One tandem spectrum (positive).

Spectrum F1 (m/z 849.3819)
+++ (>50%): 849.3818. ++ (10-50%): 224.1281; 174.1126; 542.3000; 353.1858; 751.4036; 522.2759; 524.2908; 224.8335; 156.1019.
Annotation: Likely vinblastine, CCC1(O)CC2CN(CCc3c([nH]c4ccccc34)C(C(=O)OC)(c3cc4c(cc3OC)N(C)C3C(O)(C(=O)OC)C(OC(C)=O)C5(CC)C=CCN6CCC43C65)C2)C1 or a close isomer (C46H58N4O9, [M+K]+). A better scan would help confirm this. Confidence 0.82. Retention time: 5.2 min.
Possible structures for C46H58N4O9 [M+K]+ (probability): vinblastine, CCC1(O)CC2CN(CCc3c([nH]c4ccccc34)C(C(=O)OC)(c3cc4c(cc3OC)N(C)C3C(O)(C(=O)OC)C(OC(C)=O)C5(CC)C=CCN6CCC43C65)C2)C1: 20%; Vinrosidine, CCC1CN2CCc3c([nH]c4ccccc34)C(C(=O)OC)(c3cc4c(cc3OC)N(C)C3C(O)(C(=O)OC)C(OC(C)=O)C5(CC)C=CCN6CCC43C65)CC(C2)C1O: 3%; other: 77%
Assigned peaks: 849.3818 C46H58KN4O9+ precursor; 542.3000 C28H45KN3O5+; 353.1858 C21H25N2O3+; 224.1281 C12H18NO3+; 174.1126 C8H16NO3+; 156.1019 C8H14NO2+

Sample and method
Acquired on: Q Exactive HF
Preparation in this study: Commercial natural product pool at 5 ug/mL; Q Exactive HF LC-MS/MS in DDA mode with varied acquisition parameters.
Material: commercial natural products pool
Dose: 5 ug/mL
Method: DDA, MS2 resolution 60K
Dataset: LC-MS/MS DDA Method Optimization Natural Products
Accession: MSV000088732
